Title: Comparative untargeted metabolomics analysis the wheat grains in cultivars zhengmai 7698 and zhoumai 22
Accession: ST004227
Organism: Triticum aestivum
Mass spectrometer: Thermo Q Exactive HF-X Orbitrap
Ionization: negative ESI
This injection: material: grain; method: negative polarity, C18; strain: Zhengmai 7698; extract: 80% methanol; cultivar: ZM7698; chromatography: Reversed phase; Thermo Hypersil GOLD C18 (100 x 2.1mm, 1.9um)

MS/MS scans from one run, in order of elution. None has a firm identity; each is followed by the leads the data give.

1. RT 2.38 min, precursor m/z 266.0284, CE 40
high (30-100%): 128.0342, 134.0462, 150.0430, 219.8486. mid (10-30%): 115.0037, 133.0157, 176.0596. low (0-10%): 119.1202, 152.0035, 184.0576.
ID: Unknown. The spectrum may be mixed.

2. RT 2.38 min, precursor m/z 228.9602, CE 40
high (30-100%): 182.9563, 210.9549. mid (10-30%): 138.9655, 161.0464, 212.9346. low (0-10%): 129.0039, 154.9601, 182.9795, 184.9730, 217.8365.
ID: Likely inorganic or metal-containing ion. (p = 0.80) The spectrum may be mixed.

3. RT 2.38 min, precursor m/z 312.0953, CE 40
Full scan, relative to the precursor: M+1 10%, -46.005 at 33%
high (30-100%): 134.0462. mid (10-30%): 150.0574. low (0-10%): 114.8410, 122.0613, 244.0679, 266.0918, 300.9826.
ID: Tentative composition C11H14N5O6-. A better scan would help confirm this. (p = 0.78).
Fragment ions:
  m/z 134.0462 C5H4N5-

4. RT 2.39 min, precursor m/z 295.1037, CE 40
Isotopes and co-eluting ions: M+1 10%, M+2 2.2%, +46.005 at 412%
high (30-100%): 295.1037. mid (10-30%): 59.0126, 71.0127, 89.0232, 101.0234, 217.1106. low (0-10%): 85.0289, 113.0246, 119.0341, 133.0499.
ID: Mass differences fit C6H10O5 to 133.0499.

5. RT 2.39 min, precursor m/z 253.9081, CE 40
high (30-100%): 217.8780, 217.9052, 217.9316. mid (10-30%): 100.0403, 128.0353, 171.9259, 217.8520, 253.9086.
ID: Likely inorganic or metal-containing ion. (p = 0.80)

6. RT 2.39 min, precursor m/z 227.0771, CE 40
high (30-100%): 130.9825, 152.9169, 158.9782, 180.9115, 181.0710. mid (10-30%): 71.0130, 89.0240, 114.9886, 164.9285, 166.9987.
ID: Composition C7H15O8-; not identified further. A better scan would help confirm this. Some main peaks are unassigned, so the spectrum may be mixed. The spectrum may be mixed.

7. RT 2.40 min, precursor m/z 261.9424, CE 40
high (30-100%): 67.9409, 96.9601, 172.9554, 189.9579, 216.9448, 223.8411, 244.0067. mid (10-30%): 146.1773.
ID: Likely inorganic or metal-containing ion. (p = 0.80)

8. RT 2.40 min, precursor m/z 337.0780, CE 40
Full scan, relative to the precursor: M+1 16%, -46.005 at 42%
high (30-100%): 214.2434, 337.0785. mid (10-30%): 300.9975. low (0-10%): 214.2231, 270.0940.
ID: Tentative composition C12H17O11-. A better scan would help confirm this. Some main peaks are unassigned, so the spectrum may be mixed.

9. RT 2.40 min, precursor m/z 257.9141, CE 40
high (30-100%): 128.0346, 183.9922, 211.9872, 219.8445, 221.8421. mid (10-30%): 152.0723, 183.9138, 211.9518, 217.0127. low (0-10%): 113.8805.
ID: Likely inorganic or metal-containing ion. A better scan would help confirm this. (p = 0.78) The spectrum may be mixed.

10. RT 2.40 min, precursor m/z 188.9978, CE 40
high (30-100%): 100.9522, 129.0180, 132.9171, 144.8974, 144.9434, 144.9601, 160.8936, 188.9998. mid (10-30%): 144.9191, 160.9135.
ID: Likely inorganic or metal-containing ion. (p = 0.80) The spectrum may be mixed.

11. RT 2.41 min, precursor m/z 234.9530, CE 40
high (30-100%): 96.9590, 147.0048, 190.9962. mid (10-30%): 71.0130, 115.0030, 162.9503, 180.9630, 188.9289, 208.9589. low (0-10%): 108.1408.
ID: Likely inorganic or metal-containing ion. (p = 0.80) The spectrum may be mixed.

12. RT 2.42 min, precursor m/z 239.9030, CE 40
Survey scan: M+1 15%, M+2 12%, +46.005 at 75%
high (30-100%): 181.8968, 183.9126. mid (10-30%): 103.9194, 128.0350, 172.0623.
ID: Likely inorganic or metal-containing ion. (p = 0.65)

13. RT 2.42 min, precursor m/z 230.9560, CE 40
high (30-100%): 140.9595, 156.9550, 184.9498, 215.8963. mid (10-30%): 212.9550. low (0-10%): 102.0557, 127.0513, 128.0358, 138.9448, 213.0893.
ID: Mass differences fit CH2O2 to 184.9498, C2H2O3 to 156.9550. The spectrum may be mixed.

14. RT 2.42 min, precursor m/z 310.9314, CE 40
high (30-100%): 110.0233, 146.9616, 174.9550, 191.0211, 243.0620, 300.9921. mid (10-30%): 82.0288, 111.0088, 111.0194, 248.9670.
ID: Likely inorganic or metal-containing ion. A better scan would help confirm this. (p = 0.78) The spectrum may be mixed.

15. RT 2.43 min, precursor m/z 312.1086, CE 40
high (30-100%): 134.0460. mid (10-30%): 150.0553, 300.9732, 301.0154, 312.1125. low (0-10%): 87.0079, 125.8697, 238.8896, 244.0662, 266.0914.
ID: Composition C14H18NO7-; not identified further. This ion alone may not settle the call. The spectrum may be mixed.

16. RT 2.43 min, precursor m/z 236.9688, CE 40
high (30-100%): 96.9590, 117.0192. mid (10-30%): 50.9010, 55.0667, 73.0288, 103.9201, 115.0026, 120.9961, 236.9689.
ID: Unknown. The spectrum may be mixed.

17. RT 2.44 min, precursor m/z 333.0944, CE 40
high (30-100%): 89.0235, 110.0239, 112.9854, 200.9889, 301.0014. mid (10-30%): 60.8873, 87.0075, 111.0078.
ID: No annotation. The spectrum may be mixed.

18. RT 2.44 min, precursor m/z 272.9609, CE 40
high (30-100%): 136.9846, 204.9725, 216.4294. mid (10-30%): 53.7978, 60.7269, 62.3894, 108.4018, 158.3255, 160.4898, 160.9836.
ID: Likely inorganic or metal-containing ion. (p = 0.80) The spectrum may be mixed.

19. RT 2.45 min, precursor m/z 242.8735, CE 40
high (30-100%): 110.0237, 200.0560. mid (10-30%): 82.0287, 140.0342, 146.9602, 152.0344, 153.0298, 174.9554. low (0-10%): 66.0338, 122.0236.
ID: Not annotated. The spectrum may be mixed.

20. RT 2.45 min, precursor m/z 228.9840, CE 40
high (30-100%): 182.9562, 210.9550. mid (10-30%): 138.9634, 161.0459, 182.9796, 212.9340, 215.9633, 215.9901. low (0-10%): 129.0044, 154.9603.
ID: Unknown. The spectrum may be mixed.

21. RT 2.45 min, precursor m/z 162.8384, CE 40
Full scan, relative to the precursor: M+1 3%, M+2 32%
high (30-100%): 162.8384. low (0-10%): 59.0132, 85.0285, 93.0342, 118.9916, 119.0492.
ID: Unassigned.

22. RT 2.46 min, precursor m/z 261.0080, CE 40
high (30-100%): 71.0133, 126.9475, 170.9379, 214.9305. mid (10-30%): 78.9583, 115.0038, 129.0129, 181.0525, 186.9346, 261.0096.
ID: Likely inorganic or metal-containing ion. (p = 0.80) The spectrum may be mixed.

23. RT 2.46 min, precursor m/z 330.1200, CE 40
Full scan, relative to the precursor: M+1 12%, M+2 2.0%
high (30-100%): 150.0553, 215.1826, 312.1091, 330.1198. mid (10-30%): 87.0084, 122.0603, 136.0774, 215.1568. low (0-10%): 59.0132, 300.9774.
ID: Mass differences fit C6H12O6 to 150.0553.

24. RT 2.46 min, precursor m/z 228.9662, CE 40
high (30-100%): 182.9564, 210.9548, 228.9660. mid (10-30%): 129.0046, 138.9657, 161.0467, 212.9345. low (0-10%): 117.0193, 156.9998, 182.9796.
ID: Likely inorganic or metal-containing ion. (p = 0.80) The spectrum may be mixed.

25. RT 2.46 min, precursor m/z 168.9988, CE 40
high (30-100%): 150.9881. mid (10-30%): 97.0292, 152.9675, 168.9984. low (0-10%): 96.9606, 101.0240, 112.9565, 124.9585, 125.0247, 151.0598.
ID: Tentative composition C4H9O3S2-. (p = 0.68) The spectrum may be mixed.
Fragment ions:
  m/z 168.9984 C4H9O3S2- (precursor)
  m/z 152.9675 C3H5O3S2-
  m/z 150.9881 C4H7O2S2-
  m/z 101.0240 C4H5O3-

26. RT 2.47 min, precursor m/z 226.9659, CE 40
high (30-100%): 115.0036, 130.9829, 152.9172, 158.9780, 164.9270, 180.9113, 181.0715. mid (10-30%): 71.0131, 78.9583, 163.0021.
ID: Likely inorganic or metal-containing ion. A better scan would help confirm this. (p = 0.78) The spectrum may be mixed.

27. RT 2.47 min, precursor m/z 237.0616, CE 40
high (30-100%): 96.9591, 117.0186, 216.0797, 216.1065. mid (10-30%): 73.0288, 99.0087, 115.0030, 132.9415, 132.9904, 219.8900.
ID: Composition C8H13O8-; not identified further. Some main peaks are unassigned, so the spectrum may be mixed. The spectrum may be mixed.

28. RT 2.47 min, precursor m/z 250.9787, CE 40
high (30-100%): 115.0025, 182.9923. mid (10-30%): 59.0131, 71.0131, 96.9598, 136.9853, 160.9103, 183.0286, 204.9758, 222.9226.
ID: No annotation. The spectrum may be mixed.

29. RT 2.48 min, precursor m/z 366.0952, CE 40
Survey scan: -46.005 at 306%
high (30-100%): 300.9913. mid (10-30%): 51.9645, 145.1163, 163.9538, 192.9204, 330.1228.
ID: Tentative composition C14H21ClNO8-. This ion alone may not settle the call. Some main peaks are unassigned, so the spectrum may be mixed.

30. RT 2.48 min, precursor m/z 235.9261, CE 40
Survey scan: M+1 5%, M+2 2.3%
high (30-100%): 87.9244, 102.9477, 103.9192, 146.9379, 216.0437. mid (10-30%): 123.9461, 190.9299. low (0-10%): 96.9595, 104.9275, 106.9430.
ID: Likely inorganic or metal-containing ion. (p = 0.80)

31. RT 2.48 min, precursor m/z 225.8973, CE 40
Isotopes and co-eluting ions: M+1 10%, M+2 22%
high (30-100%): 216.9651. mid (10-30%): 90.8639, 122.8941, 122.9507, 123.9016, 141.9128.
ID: Likely inorganic or metal-containing ion. (p = 0.65)

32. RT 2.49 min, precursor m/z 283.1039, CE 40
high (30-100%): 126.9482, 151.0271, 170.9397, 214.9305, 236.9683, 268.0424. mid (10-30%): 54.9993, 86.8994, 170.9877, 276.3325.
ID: Tentative composition C10H19O9-. This ion alone may not settle the call. Some main peaks are unassigned, so the spectrum may be mixed. The spectrum may be mixed.

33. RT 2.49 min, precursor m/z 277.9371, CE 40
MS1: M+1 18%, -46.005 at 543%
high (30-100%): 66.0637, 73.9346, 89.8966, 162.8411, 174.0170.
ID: Likely inorganic or metal-containing ion. (p = 0.65)

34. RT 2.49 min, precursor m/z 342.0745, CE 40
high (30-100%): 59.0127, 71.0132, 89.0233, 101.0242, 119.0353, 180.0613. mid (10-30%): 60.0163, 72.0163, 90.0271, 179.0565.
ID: No annotation. The spectrum may be mixed.
